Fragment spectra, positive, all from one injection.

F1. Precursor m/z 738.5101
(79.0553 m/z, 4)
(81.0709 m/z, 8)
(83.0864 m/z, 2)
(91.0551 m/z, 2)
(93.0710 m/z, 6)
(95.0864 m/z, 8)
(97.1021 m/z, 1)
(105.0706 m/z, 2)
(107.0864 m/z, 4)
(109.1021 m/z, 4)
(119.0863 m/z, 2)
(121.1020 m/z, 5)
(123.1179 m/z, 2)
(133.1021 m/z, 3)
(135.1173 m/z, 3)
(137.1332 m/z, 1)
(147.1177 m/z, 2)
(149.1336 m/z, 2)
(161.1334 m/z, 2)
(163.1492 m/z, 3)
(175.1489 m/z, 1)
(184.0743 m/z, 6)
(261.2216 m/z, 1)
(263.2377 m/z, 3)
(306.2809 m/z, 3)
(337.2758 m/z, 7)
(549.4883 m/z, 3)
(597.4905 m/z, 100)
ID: The ion is C41H73NO8P+. Retention 8.1 min. Energy setting: 25.

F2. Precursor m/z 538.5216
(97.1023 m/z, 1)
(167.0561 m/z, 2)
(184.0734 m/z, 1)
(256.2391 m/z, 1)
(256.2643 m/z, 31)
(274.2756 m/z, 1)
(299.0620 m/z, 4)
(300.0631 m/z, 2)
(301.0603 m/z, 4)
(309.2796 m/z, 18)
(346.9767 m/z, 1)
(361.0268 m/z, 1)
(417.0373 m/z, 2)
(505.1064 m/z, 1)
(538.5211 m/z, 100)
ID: Best ion formula, uncertain: C34H68NO3+. A better scan would help confirm this. Retention 8.1 min. Energy setting: 25.

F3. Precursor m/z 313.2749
(81.0707 m/z, 15) C6H9+
(83.0865 m/z, 13) C6H11+
(85.1019 m/z, 11) C6H13+
(95.0863 m/z, 21) C7H11+
(97.1018 m/z, 11) C7H13+
(109.1020 m/z, 15) C8H13+
(111.1175 m/z, 8) C8H15+
(113.0967 m/z, 4) C7H13O+
(121.1019 m/z, 6)
(123.1179 m/z, 11) C9H15+
(125.0965 m/z, 4) C8H13O+
(127.1124 m/z, 5) C8H15O+
(133.1016 m/z, 4) C10H13+
(135.1175 m/z, 6) C10H15+
(137.1330 m/z, 5) C10H17+
(141.1279 m/z, 6) C9H17O+
(147.1174 m/z, 4) C11H15+
(151.1491 m/z, 4) C11H19+
(161.1330 m/z, 4) C12H17+
(165.1278 m/z, 5) C11H17O+
(175.1492 m/z, 4)
(217.1959 m/z, 8) C16H25+ (loss of C3H12O3)
(235.2065 m/z, 7)
(253.2174 m/z, 5) C16H29O2+ (loss of C3H8O)
(271.2271 m/z, 33)
(277.2176 m/z, 11)
(295.2277 m/z, 18)
(313.2747 m/z, 100) C19H37O3+ (precursor)
ID: The ion is C19H37O3+. Retention 8.1 min. Energy setting: 25.

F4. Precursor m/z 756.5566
(86.0973 m/z, 4) C5H12N+
(125.0004 m/z, 2)
(184.0739 m/z, 100) C5H15NO4P+
(756.5554 m/z, 5) C42H79NO8P+ (precursor)
ID: C42H79NO8P+; most likely C42H78NO8P as [M+H]+. No structure assigned. Retention 8.1 min. Energy setting: 25.

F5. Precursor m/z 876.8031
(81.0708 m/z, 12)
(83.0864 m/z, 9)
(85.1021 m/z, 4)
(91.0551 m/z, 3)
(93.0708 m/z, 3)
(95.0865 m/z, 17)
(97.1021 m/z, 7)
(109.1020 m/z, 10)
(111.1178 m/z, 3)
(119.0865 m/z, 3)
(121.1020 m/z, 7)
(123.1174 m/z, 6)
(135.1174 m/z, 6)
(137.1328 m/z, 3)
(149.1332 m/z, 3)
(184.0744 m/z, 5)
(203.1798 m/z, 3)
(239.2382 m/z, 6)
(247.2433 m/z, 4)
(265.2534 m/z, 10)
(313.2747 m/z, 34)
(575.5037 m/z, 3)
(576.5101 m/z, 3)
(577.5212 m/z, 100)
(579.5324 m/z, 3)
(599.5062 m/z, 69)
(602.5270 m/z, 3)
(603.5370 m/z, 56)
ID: The ion is C55H106NO6+. The spectrum may be mixed. Retention 8.1 min. Energy setting: 25.

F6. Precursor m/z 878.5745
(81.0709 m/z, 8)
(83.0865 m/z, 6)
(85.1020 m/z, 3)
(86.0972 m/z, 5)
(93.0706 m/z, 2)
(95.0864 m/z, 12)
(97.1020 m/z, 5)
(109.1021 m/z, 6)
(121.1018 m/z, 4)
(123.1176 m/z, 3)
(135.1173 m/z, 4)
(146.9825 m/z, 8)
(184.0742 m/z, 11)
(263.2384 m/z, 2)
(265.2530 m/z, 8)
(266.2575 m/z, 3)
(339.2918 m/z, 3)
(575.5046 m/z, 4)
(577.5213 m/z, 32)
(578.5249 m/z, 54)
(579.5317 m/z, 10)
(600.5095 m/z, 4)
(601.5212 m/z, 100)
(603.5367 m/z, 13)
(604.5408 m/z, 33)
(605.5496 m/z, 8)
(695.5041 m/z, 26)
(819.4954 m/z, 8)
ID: Best ion formula, uncertain: C45H85NO13P+. Retention 8.1 min. Energy setting: 25.

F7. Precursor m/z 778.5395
(79.9382 m/z, 2)
(81.0709 m/z, 2)
(86.0974 m/z, 23) C5H12N+
(95.0865 m/z, 2)
(109.1019 m/z, 1)
(121.1020 m/z, 1)
(123.1174 m/z, 1)
(135.1177 m/z, 1)
(146.9825 m/z, 76) C2H5NaO4P+
(148.8612 m/z, 1)
(184.0742 m/z, 37)
(237.2227 m/z, 2)
(263.2379 m/z, 1)
(439.2240 m/z, 2)
(465.2409 m/z, 4) C23H39NaO6P+
(524.3129 m/z, 1)
(573.4905 m/z, 28)
(595.4723 m/z, 100)
(719.4656 m/z, 53) C39H69NaO8P+ (loss of C3H9N)
(778.5392 m/z, 57) C42H78NNaO8P+ (precursor)
ID: Best ion formula, uncertain: C42H78NNaO8P+. Retention 8.1 min. Energy setting: 25.

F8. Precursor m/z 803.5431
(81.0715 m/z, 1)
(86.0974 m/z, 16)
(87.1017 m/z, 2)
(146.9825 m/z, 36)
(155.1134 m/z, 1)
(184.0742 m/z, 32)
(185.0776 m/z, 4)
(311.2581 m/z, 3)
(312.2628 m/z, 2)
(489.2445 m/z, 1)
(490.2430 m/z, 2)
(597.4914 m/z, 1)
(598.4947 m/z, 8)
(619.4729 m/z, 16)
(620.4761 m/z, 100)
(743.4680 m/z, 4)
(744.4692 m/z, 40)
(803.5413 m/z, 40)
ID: Lipid PC 36:5 (C44H78NO8P, [M+Na]+); chains and positions are not fixed. The selected precursor is its M+1 isotope peak. Retention 8.1 min. Energy setting: 25.

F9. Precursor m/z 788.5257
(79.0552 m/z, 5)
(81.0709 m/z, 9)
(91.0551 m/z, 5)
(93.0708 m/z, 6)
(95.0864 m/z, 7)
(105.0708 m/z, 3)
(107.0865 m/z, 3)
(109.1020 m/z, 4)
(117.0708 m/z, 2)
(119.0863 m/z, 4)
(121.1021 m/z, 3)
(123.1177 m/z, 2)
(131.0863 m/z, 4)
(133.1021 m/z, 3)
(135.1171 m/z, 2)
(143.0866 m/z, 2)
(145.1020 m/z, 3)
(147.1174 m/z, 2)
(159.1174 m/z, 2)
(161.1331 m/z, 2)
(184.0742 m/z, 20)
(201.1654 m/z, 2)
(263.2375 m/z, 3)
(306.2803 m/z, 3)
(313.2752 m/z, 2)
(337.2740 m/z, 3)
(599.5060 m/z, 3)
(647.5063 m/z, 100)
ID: The ion is C45H75NO8P+. Retention 8.1 min. Energy setting: 25.

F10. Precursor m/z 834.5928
(81.0709 m/z, 1)
(86.0974 m/z, 5) C5H12N+
(125.0004 m/z, 2)
(184.0741 m/z, 100) C5H15NO4P+
(185.0777 m/z, 2)
(186.0784 m/z, 2)
(207.9990 m/z, 1)
(222.0894 m/z, 2)
(262.0513 m/z, 2)
(337.2757 m/z, 1)
(563.3581 m/z, 1)
(649.5217 m/z, 8)
(676.4586 m/z, 1)
ID: A weak lead: PC 36:2;O3, C44H84NO11P, [M+H]+. Retention 8.1 min. Energy setting: 25.

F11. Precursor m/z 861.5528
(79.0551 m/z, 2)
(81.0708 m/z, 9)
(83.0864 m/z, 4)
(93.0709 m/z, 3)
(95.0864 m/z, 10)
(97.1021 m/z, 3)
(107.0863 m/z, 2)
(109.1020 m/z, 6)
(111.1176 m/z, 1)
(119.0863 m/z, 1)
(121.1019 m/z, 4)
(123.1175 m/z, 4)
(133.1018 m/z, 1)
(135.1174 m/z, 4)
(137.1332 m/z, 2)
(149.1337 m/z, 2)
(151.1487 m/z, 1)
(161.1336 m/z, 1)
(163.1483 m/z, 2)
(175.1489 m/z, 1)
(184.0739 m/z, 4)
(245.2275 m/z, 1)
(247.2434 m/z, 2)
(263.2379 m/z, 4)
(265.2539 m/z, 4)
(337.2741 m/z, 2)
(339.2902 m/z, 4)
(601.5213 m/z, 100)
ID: The ion is C45H82O13P+. Retention 8.1 min. Energy setting: 25.

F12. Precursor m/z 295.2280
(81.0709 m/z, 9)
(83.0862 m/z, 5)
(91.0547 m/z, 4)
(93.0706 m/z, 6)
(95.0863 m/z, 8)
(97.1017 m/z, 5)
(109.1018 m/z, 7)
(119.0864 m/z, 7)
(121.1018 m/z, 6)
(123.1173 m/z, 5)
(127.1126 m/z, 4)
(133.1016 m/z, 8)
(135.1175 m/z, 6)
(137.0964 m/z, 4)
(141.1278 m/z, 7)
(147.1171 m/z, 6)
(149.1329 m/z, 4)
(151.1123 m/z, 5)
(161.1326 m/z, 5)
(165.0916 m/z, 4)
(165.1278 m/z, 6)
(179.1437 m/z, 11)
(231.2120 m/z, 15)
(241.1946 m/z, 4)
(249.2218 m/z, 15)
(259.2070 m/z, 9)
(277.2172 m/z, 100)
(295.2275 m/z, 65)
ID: C18H31O3+; most likely C18H30O3 as [M+H]+. No structure assigned. Retention 8.1 min. Energy setting: 25.

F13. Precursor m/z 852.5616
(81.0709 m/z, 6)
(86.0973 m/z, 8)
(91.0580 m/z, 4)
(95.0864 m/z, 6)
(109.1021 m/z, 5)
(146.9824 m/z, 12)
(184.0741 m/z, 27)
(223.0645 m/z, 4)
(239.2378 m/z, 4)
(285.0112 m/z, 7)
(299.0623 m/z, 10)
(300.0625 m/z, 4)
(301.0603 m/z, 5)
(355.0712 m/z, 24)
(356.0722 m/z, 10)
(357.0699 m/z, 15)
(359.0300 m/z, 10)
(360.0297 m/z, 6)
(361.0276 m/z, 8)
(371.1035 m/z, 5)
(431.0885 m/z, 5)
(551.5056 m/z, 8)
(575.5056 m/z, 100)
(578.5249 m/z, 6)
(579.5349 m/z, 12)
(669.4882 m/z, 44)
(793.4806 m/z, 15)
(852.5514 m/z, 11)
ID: Best ion formula, uncertain: C43H83NO13P+. This ion alone may not settle the call. Retention 8.2 min. Energy setting: 25.

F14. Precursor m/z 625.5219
(79.0551 m/z, 14) C6H7+
(81.0708 m/z, 28) C6H9+
(83.0864 m/z, 18) C6H11+
(91.0552 m/z, 21) C7H7+
(93.0708 m/z, 18) C7H9+
(95.0864 m/z, 34) C7H11+
(97.1020 m/z, 14) C7H13+
(105.0707 m/z, 16) C8H9+
(107.0863 m/z, 12) C8H11+
(109.1020 m/z, 18) C8H13+
(111.1179 m/z, 6) C8H15+
(117.0706 m/z, 8) C9H9+
(119.0863 m/z, 21) C9H11+
(121.1019 m/z, 19)
(123.1175 m/z, 8) C9H15+
(131.0864 m/z, 8) C10H11+
(133.1018 m/z, 15) C10H13+
(135.1175 m/z, 15) C10H15+
(145.1020 m/z, 6) C11H13+
(147.1173 m/z, 7) C11H15+
(149.1332 m/z, 7) C11H17+
(203.1803 m/z, 18) C15H23+
(247.2425 m/z, 5)
(265.2535 m/z, 11)
(269.2279 m/z, 5) C20H29+
(339.2905 m/z, 100)
(393.3012 m/z, 8)
(625.5216 m/z, 99) C41H69O4+ (precursor)
ID: The ion is C41H69O4+. Retention 8.2 min. Energy setting: 25.

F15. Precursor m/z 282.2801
(81.0708 m/z, 9) C6H9+
(83.0864 m/z, 17) C6H11+
(85.1021 m/z, 4) C6H13+
(93.0709 m/z, 4) C7H9+
(95.0864 m/z, 13) C7H11+
(97.0655 m/z, 4) C6H9O+
(97.1021 m/z, 21) C7H13+
(100.0767 m/z, 7) C5H10NO+
(107.0864 m/z, 4) C8H11+
(109.1020 m/z, 10) C8H13+
(111.0812 m/z, 7) C7H11O+
(111.1177 m/z, 13) C8H15+
(114.0921 m/z, 10) C6H12NO+
(121.1018 m/z, 10)
(123.1178 m/z, 7) C9H15+
(125.0967 m/z, 6) C8H13O+
(128.1073 m/z, 7) C7H14NO+
(135.1174 m/z, 13) C10H15+
(139.1126 m/z, 5) C9H15O+
(142.1226 m/z, 5)
(149.1332 m/z, 11) C11H17+
(151.1491 m/z, 4) C11H19+
(163.1490 m/z, 8)
(177.1646 m/z, 4)
(191.1799 m/z, 5)
(247.2429 m/z, 33)
(265.2534 m/z, 30)
(282.2801 m/z, 100) C18H36NO+ (precursor)
ID: The ion is C18H36NO+. Retention 8.2 min. Energy setting: 25.

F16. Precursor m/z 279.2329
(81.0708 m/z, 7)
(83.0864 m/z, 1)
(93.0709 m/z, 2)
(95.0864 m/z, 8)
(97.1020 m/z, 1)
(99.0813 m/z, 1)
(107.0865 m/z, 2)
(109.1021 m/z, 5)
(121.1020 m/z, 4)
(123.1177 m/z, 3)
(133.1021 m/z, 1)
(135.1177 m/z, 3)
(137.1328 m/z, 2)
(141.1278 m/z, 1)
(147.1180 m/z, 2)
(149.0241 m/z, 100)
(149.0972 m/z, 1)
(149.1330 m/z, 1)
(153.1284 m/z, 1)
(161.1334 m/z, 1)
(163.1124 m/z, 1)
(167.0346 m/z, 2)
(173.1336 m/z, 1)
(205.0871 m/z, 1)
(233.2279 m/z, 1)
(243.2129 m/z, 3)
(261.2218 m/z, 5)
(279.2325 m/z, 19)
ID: The ion is C18H31O2+. Much of the strong signal is not assigned to this ion. The spectrum may be mixed. Retention 8.2 min. Energy setting: 25.

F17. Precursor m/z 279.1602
(79.0551 m/z, 1)
(81.0708 m/z, 7) C6H9+
(83.0864 m/z, 1)
(93.0708 m/z, 2)
(95.0864 m/z, 7) C7H11+
(107.0861 m/z, 2)
(109.1019 m/z, 5) C8H13+
(119.0864 m/z, 1)
(121.1020 m/z, 4)
(123.1175 m/z, 3)
(133.1019 m/z, 1)
(135.1175 m/z, 3)
(137.1332 m/z, 2)
(141.1279 m/z, 1)
(147.1177 m/z, 1)
(149.0240 m/z, 100) C8H5O3+
(149.0969 m/z, 1)
(153.1282 m/z, 1)
(159.1177 m/z, 1)
(161.1330 m/z, 1)
(163.1488 m/z, 1)
(167.0347 m/z, 2)
(173.1334 m/z, 1)
(205.0867 m/z, 2)
(219.2127 m/z, 1)
(233.2273 m/z, 1)
(243.2117 m/z, 2)
(261.2223 m/z, 4)
ID: C16H23O4+; most likely C16H22O4 as [M+H]+. No structure assigned. Likely class: Benzene and substituted derivatives. Retention 8.2 min. Energy setting: 25.
Candidates for C16H22O4 [M+H]+, with the chance of each: 30% Dibutyl phthalate, CCCCOC(=O)c1ccccc1C(=O)OCCCC; 7% Diisobutyl phthalate, CC(C)COC(=O)c1ccccc1C(=O)OCC(C)C; 5% MEHP, CCCCC(CC)COC(=O)c1ccccc1C(=O)O; 58% something else

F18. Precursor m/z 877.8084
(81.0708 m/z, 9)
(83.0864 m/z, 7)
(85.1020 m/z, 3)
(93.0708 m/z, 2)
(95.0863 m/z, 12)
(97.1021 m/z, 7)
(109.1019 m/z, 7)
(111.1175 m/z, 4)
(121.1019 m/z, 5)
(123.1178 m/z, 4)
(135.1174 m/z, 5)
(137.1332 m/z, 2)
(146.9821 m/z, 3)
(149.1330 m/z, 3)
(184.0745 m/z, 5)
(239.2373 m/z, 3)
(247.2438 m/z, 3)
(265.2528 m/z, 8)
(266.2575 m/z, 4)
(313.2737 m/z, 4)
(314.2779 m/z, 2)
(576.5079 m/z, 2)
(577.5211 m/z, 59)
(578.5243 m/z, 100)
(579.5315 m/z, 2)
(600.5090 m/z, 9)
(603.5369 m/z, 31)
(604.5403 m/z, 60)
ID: The ion is C55H106NO6+. The selected precursor is its M+1 isotope peak. Retention 8.2 min. Energy setting: 25.

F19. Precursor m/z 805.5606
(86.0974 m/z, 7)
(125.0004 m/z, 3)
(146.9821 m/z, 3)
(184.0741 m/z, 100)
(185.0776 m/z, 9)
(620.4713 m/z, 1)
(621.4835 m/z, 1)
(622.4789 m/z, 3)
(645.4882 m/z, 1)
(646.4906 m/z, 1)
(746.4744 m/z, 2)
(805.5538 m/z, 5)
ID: Likely the lipid PC 38:7 (C46H78NO8P, [M+H]+). The selected precursor is its M+1 isotope peak. Retention 8.2 min. Energy setting: 25.

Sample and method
Instrument: Thermo Q Exactive Plus Orbitrap
Study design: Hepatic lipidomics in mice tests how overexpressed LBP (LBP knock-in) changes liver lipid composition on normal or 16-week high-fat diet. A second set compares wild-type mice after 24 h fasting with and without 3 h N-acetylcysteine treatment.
Run type: pooled QC
Method: positive mode, reversed phase C18
This injection: chromatography: Reversed phase; ACQUITY UPLC CSH C18 (100 x 2.1mm,1.7um); material: Liver
Study: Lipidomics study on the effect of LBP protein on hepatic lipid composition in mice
